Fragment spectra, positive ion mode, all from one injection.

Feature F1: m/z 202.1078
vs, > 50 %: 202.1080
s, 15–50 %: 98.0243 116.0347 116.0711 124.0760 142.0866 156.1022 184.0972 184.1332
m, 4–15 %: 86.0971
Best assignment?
Ion formula C9H16NO4+; adduct and structure open. This scan alone may not settle the call. Observed at 1.2 min.
Fragment ions: 86.0971 = C5H12N+ (C4H4O4 lost) | 98.0243 = C4H4NO2+ (C5H12O2 lost) | 116.0347 = C4H6NO3+ (C5H10O lost) | 116.0711 = C5H10NO2+ (C4H6O2 lost) | 124.0760 = C7H10NO+ (C2H6O3 lost) | 142.0866 = C7H12NO2+ (C2H4O2 lost) | 156.1022 = C8H14NO2+ (CH2O2 lost) | 184.0972 = C9H14NO3+ (H2O lost) | 202.1080 = precursor

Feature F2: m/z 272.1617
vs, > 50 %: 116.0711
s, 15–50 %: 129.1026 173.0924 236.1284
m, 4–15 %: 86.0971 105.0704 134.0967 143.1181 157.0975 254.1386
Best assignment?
Ion formula probably C12H22N3O4+. Observed at 1.3 min.
Fragment ions: 86.0971 = C5H12N+ (C7H10N2O4 lost) | 105.0704 = C8H9+ (C4H13N3O4 lost) | 116.0711 = C5H10NO2+ (C7H12N2O2 lost) | 129.1026 = C6H13N2O+ (C6H9NO3 lost) | 134.0967 = C9H12N+ (C3H10N2O4 lost) | 143.1181 = C7H15N2O+ (C5H7NO3 lost) | 157.0975 = C7H13N2O2+ (C5H9NO2 lost) | 173.0924 = C7H13N2O3+ (C5H9NO lost)

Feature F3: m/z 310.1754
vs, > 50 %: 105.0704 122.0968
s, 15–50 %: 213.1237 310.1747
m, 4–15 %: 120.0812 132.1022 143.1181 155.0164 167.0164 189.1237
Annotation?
Tentatively Pro-Pro-Pro, O=C(O)C1CCCN1C(=O)C1CCCN1C(=O)C1CCCN1 or a related isomer (C15H23N3O4, [M+H]+). Observed at 0.8 min.
Structure candidates for C15H23N3O4 [M+H]+, most likely first: Pro-Pro-Pro, O=C(O)C1CCCN1C(=O)C1CCCN1C(=O)C1CCCN1, p=0.64 | other, p=0.36
Fragment ions: 105.0704 = C8H9+ | 120.0812 = C8H10N+ (C7H14N2O4 lost) | 122.0968 = C8H12N+ (C7H12N2O4 lost) | 132.1022 = C6H14NO2+ (C9H10N2O2 lost) | 143.1181 = C7H15N2O+ (C8H9NO3 lost) | 189.1237 = C8H17N2O3+ (C7H7NO lost) | 213.1237 = C10H17N2O3+ (C5H7NO lost) | 310.1747 = precursor

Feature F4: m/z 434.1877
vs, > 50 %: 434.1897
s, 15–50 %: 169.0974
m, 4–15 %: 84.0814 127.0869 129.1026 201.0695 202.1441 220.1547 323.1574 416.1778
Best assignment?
C17H32N5O4S2+; most likely C17H31N5O4S2 as [M+H]+. No structure assigned. This scan alone may not settle the call. Observed at 0.6 min.
Fragment ions: 84.0814 = C5H10N+ | 127.0869 = C6H11N2O+ | 129.1026 = C6H13N2O+ | 169.0974 = C8H13N2O2+ | 202.1441 = C10H20NO3+ | 220.1547 = C10H22NO4+ | 323.1574 = C12H27N4O2S2+ (C5H5NO2 lost) | 416.1778 = C17H30N5O3S2+ (H2O lost) | 434.1897 = precursor

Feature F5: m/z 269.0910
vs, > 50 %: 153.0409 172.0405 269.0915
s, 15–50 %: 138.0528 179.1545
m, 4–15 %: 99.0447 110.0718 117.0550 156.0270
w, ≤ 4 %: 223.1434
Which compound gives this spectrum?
Small ions: 117.0550 C5H9O3+, 99.0447 C5H7O2+. No confident formula. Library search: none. Observed at 1.1 min.

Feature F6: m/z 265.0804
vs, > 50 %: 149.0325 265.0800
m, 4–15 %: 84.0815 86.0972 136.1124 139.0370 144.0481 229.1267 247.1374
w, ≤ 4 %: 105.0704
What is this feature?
Tentatively Thymidine, Cc1cn(C2CC(O)C(CO)O2)c(=O)[nH]c1=O (C10H14N2O5, [M+Na]+). This scan alone may not settle the call. Observed at 1.0 min.
Structure candidates for C10H14N2O5 [M+Na]+, most likely first: Thymidine, Cc1cn(C2CC(O)C(CO)O2)c(=O)[nH]c1=O, p=0.61 | Cc1cn(C2OCC(O)C2CO)c(=O)nc1O, p=0.04 | other, p=0.35
Fragment ions: 84.0815 = C5H10N+ (C5H4NNaO5 lost) | 86.0972 = C5H12N+ (C5H2NNaO5 lost) | 105.0704 = C8H9+ (C2H5N2NaO5 lost) | 139.0370 = C5H8NaO3+ (C5H6N2O2 lost) | 149.0325 = C5H6N2NaO2+ (C5H8O3 lost) | 265.0800 = precursor

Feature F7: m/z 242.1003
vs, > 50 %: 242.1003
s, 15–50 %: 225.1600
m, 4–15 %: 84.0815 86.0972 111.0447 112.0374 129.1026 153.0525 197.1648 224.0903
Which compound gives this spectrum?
Ion formula C9H17NNaO5+; adduct and structure open. Observed at 1.3 min.
Fragment ions: 84.0815 = C5H10N+ (C4H7NaO5 lost) | 86.0972 = C5H12N+ (C4H5NaO5 lost) | 111.0447 = C6H7O2+ (C3H10NNaO3 lost) | 112.0374 = C3H7NNaO2+ (C6H10O3 lost) | 153.0525 = C6H10NaO3+ (C3H7NO2 lost) | 224.0903 = C9H15NNaO4+ (H2O lost) | 242.1003 = precursor

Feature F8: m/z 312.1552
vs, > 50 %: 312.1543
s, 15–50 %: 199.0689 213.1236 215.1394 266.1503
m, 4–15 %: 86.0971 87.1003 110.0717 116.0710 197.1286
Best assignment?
Ion formula probably C12H23N3NaO5+. This ion alone may not settle the call. Observed at 1.3 min.
Fragment ions: 86.0971 = C5H12N+ | 110.0717 = C5H8N3+ | 116.0710 = C5H10NO2+ (C7H13N2NaO3 lost) | 197.1286 = C10H17N2O2+ (C2H6NNaO3 lost) | 199.0689 = C6H12N2NaO4+ (C6H11NO lost) | 213.1236 = C10H17N2O3+ (C2H6NNaO2 lost) | 215.1394 = C10H19N2O3+ (C2H4NNaO2 lost) | 312.1543 = precursor

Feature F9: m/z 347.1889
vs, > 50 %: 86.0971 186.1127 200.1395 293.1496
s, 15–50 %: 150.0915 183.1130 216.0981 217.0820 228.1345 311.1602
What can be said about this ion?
Tentatively CCN(CC)CC(=O)Nc1c(C(=O)c2ccccc2F)c(C)nn1C (C18H23FN4O2, [M+H]+). Observed at 0.7 min.
Structure candidates for C18H23FN4O2 [M+H]+, most likely first: CCN(CC)CC(=O)Nc1c(C(=O)c2ccccc2F)c(C)nn1C, p=0.55 | other, p=0.45
Fragment ions: 86.0971 = C5H12N+ | 150.0915 = C9H12NO+ (C9H12FN3O lost) | 183.1130 = C9H15N2O2+ (C9H9FN2 lost) | 200.1395 = C9H18N3O2+ (C9H6FN lost)

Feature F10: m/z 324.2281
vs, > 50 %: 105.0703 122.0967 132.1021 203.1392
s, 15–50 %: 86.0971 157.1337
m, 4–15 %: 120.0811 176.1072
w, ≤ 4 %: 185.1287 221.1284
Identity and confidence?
C17H30N3O3+; most likely C17H29N3O3 as [M+H]+. No structure assigned. This scan alone may not settle the call. Observed at 0.8 min.
Fragment ions: 86.0971 = C5H12N+ | 105.0703 = C8H9+ | 120.0811 = C8H10N+ | 122.0967 = C8H12N+ | 132.1021 = C6H14NO2+ (C11H16N2O lost) | 157.1337 = C8H17N2O+ (C9H13NO2 lost) | 176.1072 = C11H14NO+ (C6H16N2O2 lost) | 203.1392 = C9H19N2O3+ (C8H11N lost)

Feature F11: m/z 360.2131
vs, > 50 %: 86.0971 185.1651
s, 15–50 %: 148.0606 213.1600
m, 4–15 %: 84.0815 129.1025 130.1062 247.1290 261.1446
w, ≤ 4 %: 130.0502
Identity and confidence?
Tentatively Ile-Val-Glu, CCC(C)C(N)C(=O)NC(C(=O)NC(CCC(=O)O)C(=O)O)C(C)C or a related isomer (C16H29N3O6, [M+H]+). Likely class: Polypeptides. Observed at 1.2 min.
Structure candidates for C16H29N3O6 [M+H]+, most likely first: Leu-Val-Glu, CC(C)CC(N)C(=O)NC(C(=O)NC(CCC(=O)O)C(=O)O)C(C)C, p=0.18 | Ile-Val-Glu, CCC(C)C(N)C(=O)NC(C(=O)NC(CCC(=O)O)C(=O)O)C(C)C, p=0.09 | Val-Leu-Glu, CC(C)CC(NC(=O)C(N)C(C)C)C(=O)NC(CCC(=O)O)C(=O)O, p=0.04 | other, p=0.69
Fragment ions: 84.0815 = C5H10N+ | 86.0971 = C5H12N+ | 129.1025 = C6H13N2O+ | 148.0606 = C5H10NO4+ | 185.1651 = C10H21N2O+ (C6H9NO5 lost) | 213.1600 = C11H21N2O2+ (C5H9NO4 lost) | 247.1290 = C10H19N2O5+ (C6H11NO lost) | 261.1446 = C11H21N2O5+ (C5H9NO lost)

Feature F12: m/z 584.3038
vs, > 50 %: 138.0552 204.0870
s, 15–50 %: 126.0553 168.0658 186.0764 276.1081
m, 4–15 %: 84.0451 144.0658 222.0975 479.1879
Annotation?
Small ions: 144.0658 C6H10NO3+, 84.0451 C4H6NO+. Candidate ion formulas, none certain: C29H46NO11+ 0.11. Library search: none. Observed at 0.5 min.

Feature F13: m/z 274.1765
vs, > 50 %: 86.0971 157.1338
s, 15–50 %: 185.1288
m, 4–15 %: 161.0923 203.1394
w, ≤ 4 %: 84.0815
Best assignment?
C12H24N3O4+; most likely C12H23N3O4 as [M+H]+. No structure assigned. Likely class: Polypeptides. Observed at 0.8 min.
Structure candidates for C12H23N3O4 [M+H]+, most likely first: Ile-Ala-Ala, CCC(C)C(N)C(=O)NC(C)C(=O)NC(C)C(=O)O, p=0.13 | Leu-Ala-Ala, CC(C)CC(N)C(=O)NC(C)C(=O)NC(C)C(=O)O, p=0.07 | Ala-Ile-Ala, CCC(C)C(NC(=O)C(C)N)C(=O)NC(C)C(=O)O, p=0.05 | Ala-Leu-Ala, CC(C)CC(NC(=O)C(C)N)C(=O)NC(C)C(=O)O, p=0.03 | other, p=0.72
Fragment ions: 86.0971 = C5H12N+ (C7H12N2O4 lost) | 157.1338 = C8H17N2O+ (C4H7NO3 lost) | 161.0923 = C6H13N2O3+ (C6H11NO lost) | 185.1288 = C9H17N2O2+ (C3H7NO2 lost) | 203.1394 = C9H19N2O3+ (C3H5NO lost)

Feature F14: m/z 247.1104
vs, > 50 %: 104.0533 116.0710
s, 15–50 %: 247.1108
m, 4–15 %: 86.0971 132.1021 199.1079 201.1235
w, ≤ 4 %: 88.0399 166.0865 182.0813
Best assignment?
[M+H]+ of C10H18N2O3S; probably Methionylproline, CSCCC(N)C(=O)N1CCCC1C(=O)O or a near isomer. Likely class: Carboxylic acids and derivatives. Observed at 1.1 min.
Structure candidates for C10H18N2O3S [M+H]+, most likely first: Methionylproline, CSCCC(N)C(=O)N1CCCC1C(=O)O, p=0.78 | other, p=0.22
Fragment ions: 86.0971 = C5H12N+ (C5H7NO3S lost) | 104.0533 = C4H10NS+ (C6H9NO3 lost) | 116.0710 = C5H10NO2+ (C5H9NOS lost) | 132.1021 = C6H14NO2+ (C4H5NOS lost) | 199.1079 = C9H15N2O3+ (CH4S lost) | 201.1235 = C9H17N2O3+ (CH2S lost) | 247.1108 = precursor

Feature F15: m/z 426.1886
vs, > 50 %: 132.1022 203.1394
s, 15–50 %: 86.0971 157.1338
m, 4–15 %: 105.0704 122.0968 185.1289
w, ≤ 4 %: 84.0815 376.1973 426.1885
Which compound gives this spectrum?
Small ions: 105.0704 C8H9+, 86.0971 C5H12N+. Candidate ion formulas, none certain: C19H28N3O8+ 0.16; C20H32N3O3S2+ 0.13. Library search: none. Observed at 0.8 min.

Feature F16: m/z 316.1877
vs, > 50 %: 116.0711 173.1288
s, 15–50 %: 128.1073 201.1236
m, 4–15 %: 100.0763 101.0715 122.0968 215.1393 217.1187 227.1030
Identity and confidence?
Tentatively Val-Thr-Pro, CC(C)C(N)C(=O)NC(C(=O)N1CCCC1C(=O)O)C(C)O or a related isomer (C14H25N3O5, [M+H]+). Likely class: Carboxylic acids and derivatives. Observed at 0.9 min.
Structure candidates for C14H25N3O5 [M+H]+, most likely first: Thr-Val-Pro, CC(C)C(NC(=O)C(N)C(C)O)C(=O)N1CCCC1C(=O)O, p=0.29 | Val-Thr-Pro, CC(C)C(N)C(=O)NC(C(=O)N1CCCC1C(=O)O)C(C)O, p=0.05 | Leu-Ser-Pro, CC(C)CC(N)C(=O)NC(CO)C(=O)N1CCCC1C(=O)O, p=0.04 | Ser-Leu-Pro, CC(C)CC(NC(=O)C(N)CO)C(=O)N1CCCC1C(=O)O, p=0.04 | other, p=0.58
Fragment ions: 100.0763 = C5H10NO+ | 101.0715 = C4H9N2O+ | 116.0711 = C5H10NO2+ | 122.0968 = C8H12N+ (C6H14N2O5 lost) | 128.1073 = C7H14NO+ (C7H12N2O4 lost) | 173.1288 = C8H17N2O2+ (C6H9NO3 lost) | 201.1236 = C9H17N2O3+ (C5H9NO2 lost) | 215.1393 = C10H19N2O3+ (C4H7NO2 lost) | 217.1187 = C9H17N2O4+ (C5H9NO lost) | 227.1030 = C10H15N2O4+ (C4H11NO lost)

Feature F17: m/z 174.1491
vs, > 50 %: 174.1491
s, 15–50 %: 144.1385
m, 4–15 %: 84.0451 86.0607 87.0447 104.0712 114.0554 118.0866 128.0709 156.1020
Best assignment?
C9H20NO2+; most likely C9H19NO2 as [M+H]+. No structure assigned. Observed at 1.1 min.
Fragment ions: 84.0451 = C4H6NO+ (C5H14O lost) | 86.0607 = C4H8NO+ (C5H12O lost) | 87.0447 = C4H7O2+ (C5H13N lost) | 104.0712 = C4H10NO2+ (C5H10 lost) | 118.0866 = C5H12NO2+ (C4H8 lost) | 144.1385 = C8H18NO+ (CH2O lost) | 174.1491 = precursor

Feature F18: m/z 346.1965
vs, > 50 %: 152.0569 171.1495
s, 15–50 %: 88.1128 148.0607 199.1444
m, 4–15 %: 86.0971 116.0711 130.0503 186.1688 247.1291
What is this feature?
Tentatively Val-Val-Glu, CC(C)C(N)C(=O)NC(C(=O)NC(CCC(=O)O)C(=O)O)C(C)C or a related isomer (C15H27N3O6, [M+H]+). Likely class: Polypeptides. Observed at 0.5 min.
Structure candidates for C15H27N3O6 [M+H]+, most likely first: Val-Val-Glu, CC(C)C(N)C(=O)NC(C(=O)NC(CCC(=O)O)C(=O)O)C(C)C, p=0.51 | other, p=0.49
Fragment ions: 86.0971 = C5H12N+ | 88.1128 = C5H14N+ | 116.0711 = C5H10NO2+ | 130.0503 = C5H8NO3+ | 148.0607 = C5H10NO4+ (C10H18N2O2 lost) | 171.1495 = C9H19N2O+ (C6H9NO5 lost) | 199.1444 = C10H19N2O2+ (C5H9NO4 lost) | 247.1291 = C10H19N2O5+ (C5H9NO lost)

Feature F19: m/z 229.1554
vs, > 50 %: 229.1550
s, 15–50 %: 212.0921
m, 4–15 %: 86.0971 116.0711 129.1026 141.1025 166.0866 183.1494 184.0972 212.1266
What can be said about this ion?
Ion formula probably C11H21N2O3+. Likely class: Carboxylic acids and derivatives. Observed at 0.8 min.
Fragment ions: 86.0971 = C5H12N+ (C6H9NO3 lost) | 116.0711 = C5H10NO2+ (C6H11NO lost) | 129.1026 = C6H13N2O+ (C5H8O2 lost) | 141.1025 = C7H13N2O+ (C4H8O2 lost) | 166.0866 = C9H12NO2+ (C2H9NO lost) | 183.1494 = C10H19N2O+ (CH2O2 lost) | 184.0972 = C9H14NO3+ (C2H7N lost) | 229.1550 = precursor

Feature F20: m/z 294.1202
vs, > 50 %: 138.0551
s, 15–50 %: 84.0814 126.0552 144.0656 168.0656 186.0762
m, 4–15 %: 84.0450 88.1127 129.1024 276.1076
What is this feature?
Tentatively N-Acetylmuramic Acid, CC(=O)NC1C(O)OC(CO)C(O)C1OC(C)C(=O)O (C11H19NO8, [M+H]+). Observed at 0.5 min.
Structure candidates for C11H19NO8 [M+H]+, most likely first: N-Acetylmuramic Acid, CC(=O)NC1C(O)OC(CO)C(O)C1OC(C)C(=O)O, p=0.67 | other, p=0.33
Fragment ions: 84.0450 = C4H6NO+ | 84.0814 = C5H10N+ | 88.1127 = C5H14N+ | 126.0552 = C6H8NO2+ (C5H12O6 lost) | 138.0551 = C7H8NO2+ (C4H12O6 lost) | 144.0656 = C6H10NO3+ (C5H10O5 lost) | 168.0656 = C8H10NO3+ (C3H10O5 lost) | 186.0762 = C8H12NO4+ (C3H8O4 lost) | 276.1076 = C11H18NO7+ (H2O lost)

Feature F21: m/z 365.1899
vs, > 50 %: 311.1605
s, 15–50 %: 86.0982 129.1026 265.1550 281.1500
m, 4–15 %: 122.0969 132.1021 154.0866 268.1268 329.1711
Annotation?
C15H29N2O8+; most likely C15H28N2O8 as [M+H]+. No structure assigned. Observed at 0.9 min.
Fragment ions: 122.0969 = C8H12N+ | 129.1026 = C6H13N2O+ | 132.1021 = C6H14NO2+ | 154.0866 = C8H12NO2+ | 265.1550 = C14H21N2O3+ (CH8O5 lost) | 281.1500 = C14H21N2O4+ (CH8O4 lost) | 311.1605 = C15H23N2O5+ (3 H2O lost) | 329.1711 = C15H25N2O6+ (2 H2O lost)

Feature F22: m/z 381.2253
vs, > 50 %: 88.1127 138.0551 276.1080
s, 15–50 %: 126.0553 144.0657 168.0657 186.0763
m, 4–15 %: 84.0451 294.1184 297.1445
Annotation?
Small ions: 144.0657 C6H10NO3+, 88.1127 C5H14N+, 84.0451 C4H6NO+. No confident formula. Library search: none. Observed at 0.5 min.

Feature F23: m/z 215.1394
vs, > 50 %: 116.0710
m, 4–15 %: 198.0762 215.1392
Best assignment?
C10H19N2O3+; most likely C10H18N2O3 as [M+H]+. No structure assigned. Likely class: Carboxylic acids and derivatives. Observed at 1.0 min.
Fragment ions: 116.0710 = C5H10NO2+ (C5H9NO lost) | 215.1392 = precursor

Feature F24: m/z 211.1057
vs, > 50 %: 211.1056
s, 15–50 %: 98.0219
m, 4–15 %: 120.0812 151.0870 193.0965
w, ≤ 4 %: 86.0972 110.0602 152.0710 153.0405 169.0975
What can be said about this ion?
Ion formula probably C8H16N2NaO3+. Observed at 0.9 min.
Fragment ions: 86.0972 = C5H12N+ (C3H4NNaO3 lost) | 98.0219 = C2H5NNaO2+ (C6H11NO lost) | 110.0602 = C6H8NO+ (C2H8NNaO2 lost) | 120.0812 = C8H10N+ (H6NNaO3 lost) | 151.0870 = C8H11N2O+ (H5NaO2 lost) | 152.0710 = C8H10NO2+ (H6NNaO lost) | 169.0975 = C8H13N2O2+ (H3NaO lost) | 211.1056 = precursor

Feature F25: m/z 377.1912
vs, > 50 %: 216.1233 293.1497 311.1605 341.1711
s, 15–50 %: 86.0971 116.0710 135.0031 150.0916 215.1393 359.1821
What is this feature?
Ion formula probably C16H29N2O8+. Observed at 1.0 min.
Fragment ions: 86.0971 = C5H12N+ | 116.0710 = C5H10NO2+ | 135.0031 = C2H3N2O5+ | 150.0916 = C9H12NO+ | 215.1393 = C10H19N2O3+ (C6H10O5 lost) | 216.1233 = C10H18NO4+ (C6H11NO4 lost) | 293.1497 = C15H21N2O4+ (CH8O4 lost) | 311.1605 = C15H23N2O5+ (CH6O3 lost) | 341.1711 = C16H25N2O6+ (2 H2O lost) | 359.1821 = C16H27N2O7+ (H2O lost)

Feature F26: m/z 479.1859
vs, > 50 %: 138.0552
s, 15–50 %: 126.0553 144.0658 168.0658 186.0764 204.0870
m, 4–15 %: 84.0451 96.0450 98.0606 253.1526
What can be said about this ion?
[M+H-H2O]+ of C19H32N2O13; probably (NAG)(NAM)-None, CC(=O)NC1C(OC2C(CO)OC(O)C(NC(C)=O)C2OC(C)C(=O)O)OC(CO)C(O)C1O or a near isomer. Likely class: Organooxygen compounds. Observed at 1.1 min.
Structure candidates, most likely first: (NAG)(NAM)-None, CC(=O)NC1C(OC2C(CO)OC(O)C(NC(C)=O)C2OC(C)C(=O)O)OC(CO)C(O)C1O as [M+H-H2O]+, p=0.43 | (NAG)(anNAM)-None, CC(=O)NC1C(OC2C3COC(O3)C(NC(C)=O)C2OC(C)C(=O)O)OC(CO)C(O)C1O as [M+H]+, p=0.07 | beta-MurNAc-(1->4)-GlcpNAc, CC(=O)NC1C(O)OC(CO)C(OC2OC(CO)C(O)C(OC(C)C(=O)O)C2NC(C)=O)C1O as [M+H-H2O]+, p=0.07 | CC(=O)NC1C(OC(=O)C(C)OC2C(O)C(CO)OC(O)C2NC(C)=O)OC(CO)C(O)C1O as [M+H-H2O]+, p=0.03 | other, p=0.40
Fragment ions: 84.0451 = C4H6NO+ | 96.0450 = C5H6NO+ | 98.0606 = C5H8NO+ | 126.0553 = C6H8NO2+ | 138.0552 = C7H8NO2+ | 144.0658 = C6H10NO3+ | 168.0658 = C8H10NO3+ | 186.0764 = C8H12NO4+ | 204.0870 = C8H14NO5+

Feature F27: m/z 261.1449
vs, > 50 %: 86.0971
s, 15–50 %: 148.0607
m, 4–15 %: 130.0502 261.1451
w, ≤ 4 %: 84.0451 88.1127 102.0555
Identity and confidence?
[M+H]+ of C11H20N2O5; probably Leu-Glu, CC(C)CC(N)C(=O)NC(CCC(=O)O)C(=O)O or a near isomer. Likely class: Carboxylic acids and derivatives. Observed at 0.5 min.
Structure candidates for C11H20N2O5 [M+H]+, most likely first: Leu-Glu, CC(C)CC(N)C(=O)NC(CCC(=O)O)C(=O)O, p=0.88 | other, p=0.12
Fragment ions: 86.0971 = C5H12N+ (C6H9NO5 lost) | 130.0502 = C5H8NO3+ (C6H13NO2 lost) | 148.0607 = C5H10NO4+ (C6H11NO lost) | 261.1451 = precursor

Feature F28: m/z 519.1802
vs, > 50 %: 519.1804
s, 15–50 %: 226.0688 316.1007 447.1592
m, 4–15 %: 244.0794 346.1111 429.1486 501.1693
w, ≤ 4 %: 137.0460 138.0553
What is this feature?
[M+Na]+ of C19H32N2O13, probably (NAG)(NAM)-None, CC(=O)NC1C(OC2C(CO)OC(O)C(NC(C)=O)C2OC(C)C(=O)O)OC(CO)C(O)C1O. Likely class: Organooxygen compounds. Observed at 0.6 min.
Structure candidates for C19H32N2O13 [M+Na]+, most likely first: (NAG)(NAM)-None, CC(=O)NC1C(OC2C(CO)OC(O)C(NC(C)=O)C2OC(C)C(=O)O)OC(CO)C(O)C1O, p=0.74 | CC(=O)NC(C=O)C(OC(C)C(=O)O)C(OC1OC(CO)C(O)C(O)C1NC(C)=O)C(O)CO, p=0.10 | beta-MurNAc-(1->4)-GlcpNAc, CC(=O)NC1C(O)OC(CO)C(OC2OC(CO)C(O)C(OC(C)C(=O)O)C2NC(C)=O)C1O, p=0.03 | other, p=0.13
Fragment ions: 138.0553 = C7H8NO2+ | 226.0688 = C8H13NNaO5+ | 244.0794 = C8H15NNaO6+ | 316.1007 = C11H19NNaO8+ | 346.1111 = C12H21NNaO9+ (C7H11NO4 lost) | 429.1486 = C16H26N2NaO10+ (C3H6O3 lost) | 447.1592 = C16H28N2NaO11+ (C3H4O2 lost) | 501.1693 = C19H30N2NaO12+ (H2O lost) | 519.1804 = precursor

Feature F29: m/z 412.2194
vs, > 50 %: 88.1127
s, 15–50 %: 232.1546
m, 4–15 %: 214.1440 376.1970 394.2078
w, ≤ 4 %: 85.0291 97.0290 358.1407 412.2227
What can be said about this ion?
C17H34NO10+; most likely C17H33NO10 as [M+H]+. No structure assigned. Likely class: Organooxygen compounds. Observed at 0.6 min.
Fragment ions: 88.1127 = C5H14N+ | 214.1440 = C11H20NO3+ (C6H14O7 lost) | 232.1546 = C11H22NO4+ (C6H12O6 lost) | 376.1970 = C17H30NO8+ (2 H2O lost) | 394.2078 = C17H32NO9+ (H2O lost) | 412.2227 = precursor

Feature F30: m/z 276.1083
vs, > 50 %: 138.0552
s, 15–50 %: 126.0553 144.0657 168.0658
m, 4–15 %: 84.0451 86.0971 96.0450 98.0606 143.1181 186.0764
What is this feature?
[M+H-H2O]+ of C11H19NO8, probably N-Acetylmuramic Acid, CC(=O)NC1C(O)OC(CO)C(O)C1OC(C)C(=O)O. Likely class: Organooxygen compounds. Observed at 0.5 min.
Structure candidates, most likely first: N-Acetylmuramic Acid, CC(=O)NC1C(O)OC(CO)C(O)C1OC(C)C(=O)O as [M+H-H2O]+, p=0.76 | CC(O)=NC1C2OCC(O2)C(O)C1OC(C)C(=O)O as [M+H]+, p=0.13 | other, p=0.11
Fragment ions: 84.0451 = C4H6NO+ (C7H12O6 lost) | 86.0971 = C5H12N+ (C6H6O7 lost) | 96.0450 = C5H6NO+ (C6H12O6 lost) | 98.0606 = C5H8NO+ (C6H10O6 lost) | 126.0553 = C6H8NO2+ (C5H10O5 lost) | 138.0552 = C7H8NO2+ (C4H10O5 lost) | 144.0657 = C6H10NO3+ (C5H8O4 lost) | 168.0658 = C8H10NO3+ (C3H8O4 lost) | 186.0764 = C8H12NO4+ (C3H6O3 lost)

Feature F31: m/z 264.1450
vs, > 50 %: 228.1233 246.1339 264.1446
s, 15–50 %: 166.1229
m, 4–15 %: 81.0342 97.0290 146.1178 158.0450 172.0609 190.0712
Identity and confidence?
Tentatively 3,4,5,6-tetrahydroxy-N-(3-methylbutyl)oxane-2-carboxamide, CC(C)CCNC(=O)C1OC(O)C(O)C(O)C1O or a related isomer (C11H21NO6, [M+H]+). Observed at 0.7 min.
Structure candidates for C11H21NO6 [M+H]+, most likely first: 3,4,5,6-tetrahydroxy-N-(3-methylbutyl)oxane-2-carboxamide, CC(C)CCNC(=O)C1OC(O)C(O)C(O)C1O, p=0.58 | 3,4,5,6-tetrahydroxy-N-pentyloxane-2-carboxamide, CCCCCNC(=O)C1OC(O)C(O)C(O)C1O, p=0.15 | other, p=0.27
Fragment ions: 81.0342 = C5H5O+ (C6H17NO5 lost) | 97.0290 = C5H5O2+ (C6H17NO4 lost) | 146.1178 = C7H16NO2+ (C4H6O4 lost) | 166.1229 = C10H16NO+ (CH6O5 lost) | 190.0712 = C7H12NO5+ (C4H10O lost) | 228.1233 = C11H18NO4+ (2 H2O lost) | 246.1339 = C11H20NO5+ (H2O lost) | 264.1446 = precursor

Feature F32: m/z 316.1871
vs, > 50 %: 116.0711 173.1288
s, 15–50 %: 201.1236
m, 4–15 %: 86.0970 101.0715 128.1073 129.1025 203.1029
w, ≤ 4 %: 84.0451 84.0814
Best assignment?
Tentatively Val-Thr-Pro, CC(C)C(N)C(=O)NC(C(=O)N1CCCC1C(=O)O)C(C)O or a related isomer (C14H25N3O5, [M+H]+). Likely class: Carboxylic acids and derivatives. Observed at 1.3 min.
Structure candidates for C14H25N3O5 [M+H]+, most likely first: Thr-Val-Pro, CC(C)C(NC(=O)C(N)C(C)O)C(=O)N1CCCC1C(=O)O, p=0.29 | Val-Thr-Pro, CC(C)C(N)C(=O)NC(C(=O)N1CCCC1C(=O)O)C(C)O, p=0.05 | Leu-Ser-Pro, CC(C)CC(N)C(=O)NC(CO)C(=O)N1CCCC1C(=O)O, p=0.04 | Ser-Leu-Pro, CC(C)CC(NC(=O)C(N)CO)C(=O)N1CCCC1C(=O)O, p=0.04 | other, p=0.58
Fragment ions: 86.0970 = C5H12N+ | 101.0715 = C4H9N2O+ | 116.0711 = C5H10NO2+ | 128.1073 = C7H14NO+ (C7H12N2O4 lost) | 129.1025 = C6H13N2O+ (C8H13NO4 lost) | 173.1288 = C8H17N2O2+ (C6H9NO3 lost) | 201.1236 = C9H17N2O3+ (C5H9NO2 lost) | 203.1029 = C8H15N2O4+ (C6H11NO lost)

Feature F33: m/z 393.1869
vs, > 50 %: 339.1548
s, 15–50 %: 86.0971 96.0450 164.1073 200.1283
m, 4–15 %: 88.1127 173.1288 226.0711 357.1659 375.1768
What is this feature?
Ion formula probably C16H29N2O9+. Observed at 0.5 min.
Structure candidates for C16H28N2O9 [M+H]+, most likely first: CC(C)CC(NCC1(O)OCC(O)C1O)C(=O)NC(CCC(=O)O)C(=O)O (in silico), p=0.12 | other, p=0.88
Fragment ions: 86.0971 = C5H12N+ | 88.1127 = C5H14N+ | 96.0450 = C5H6NO+ | 164.1073 = C10H14NO+ | 173.1288 = C8H17N2O2+ | 200.1283 = C10H18NO3+ (C6H11NO6 lost) | 339.1548 = C16H23N2O6+ (3 H2O lost) | 357.1659 = C16H25N2O7+ (2 H2O lost) | 375.1768 = C16H27N2O8+ (H2O lost)

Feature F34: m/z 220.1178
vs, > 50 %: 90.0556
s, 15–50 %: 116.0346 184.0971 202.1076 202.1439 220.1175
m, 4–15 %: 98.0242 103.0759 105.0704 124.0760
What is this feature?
[M+H]+ of C9H17NO5, probably pantothenic acid, CC(C)(CO)C(O)C(=O)NCCC(=O)O. Observed at 1.3 min.
Structure candidates for C9H17NO5 [M+H]+, most likely first: pantothenic acid, CC(C)(CO)C(O)C(=O)NCCC(=O)O, p=0.85 | other, p=0.15
Fragment ions: 90.0556 = C3H8NO2+ (C6H10O3 lost) | 98.0242 = C4H4NO2+ (C5H14O3 lost) | 103.0759 = C5H11O2+ (C4H7NO3 lost) | 105.0704 = C8H9+ (CH9NO5 lost) | 116.0346 = C4H6NO3+ (C5H12O2 lost) | 124.0760 = C7H10NO+ (C2H8O4 lost) | 184.0971 = C9H14NO3+ (2 H2O lost) | 202.1076 = C9H16NO4+ (H2O lost) | 220.1175 = precursor

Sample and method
Organism: Mus musculus
Mass spectrometer: Q Exactive
Preparation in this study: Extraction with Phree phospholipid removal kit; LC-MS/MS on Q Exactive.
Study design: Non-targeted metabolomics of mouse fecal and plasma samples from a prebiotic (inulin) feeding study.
Material: feces
Treatment: inulin prebiotic
Extract: Phree phospholipid removal kit
Dataset: Plasma and Fecal Samples
